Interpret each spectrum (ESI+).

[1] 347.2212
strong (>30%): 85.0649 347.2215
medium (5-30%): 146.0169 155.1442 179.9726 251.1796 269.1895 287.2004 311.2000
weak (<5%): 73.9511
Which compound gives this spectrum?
C21H31O4+; most likely C21H30O4 as [M+H]+. No structure assigned. Likely class: Steroids and steroid derivatives. Observed at 5.5 min.
Assigned peaks: 85.0649 = C5H9O+; 251.1796 = C19H23+; 269.1895 = C19H25O+; 287.2004 = C19H27O2+; 311.2000 = C21H27O2+; 347.2215 = C21H31O4+ (precursor)

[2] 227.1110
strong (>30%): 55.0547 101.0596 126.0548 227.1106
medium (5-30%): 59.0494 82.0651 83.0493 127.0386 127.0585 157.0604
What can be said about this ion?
C11H16NO4+; most likely C11H15NO4 as [M+H]+. No structure assigned. What was isolated is the M+1 isotope of that ion. Observed at 0.8 min.

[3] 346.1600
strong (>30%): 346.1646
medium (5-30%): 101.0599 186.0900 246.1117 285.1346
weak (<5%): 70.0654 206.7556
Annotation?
By mass alone: 101.0599 C5H9O2+, 70.0654 C4H8N+. No confident formula. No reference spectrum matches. Observed at 0.8 min.

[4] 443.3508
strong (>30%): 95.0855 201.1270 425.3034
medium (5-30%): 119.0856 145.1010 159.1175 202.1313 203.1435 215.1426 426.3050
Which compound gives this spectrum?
Ion formula probably C29H47O3+. Observed at 5.1 min.
Assigned peaks: 95.0855 = C7H11+; 119.0856 = C9H11+; 145.1010 = C11H13+; 159.1175 = C12H15+; 201.1270 = C14H17O+; 203.1435 = C14H19O+; 215.1426 = C15H19O+

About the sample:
Organism: Rattus norvegicus
MS platform: Q Exactive
Sample: material: cecum; extract: 50% MeOH; method: C18 reverse phase, positive mode, Q Exactive; setting: site MI
Study: CMI - SEED - Cecum Metabolomics
Accession: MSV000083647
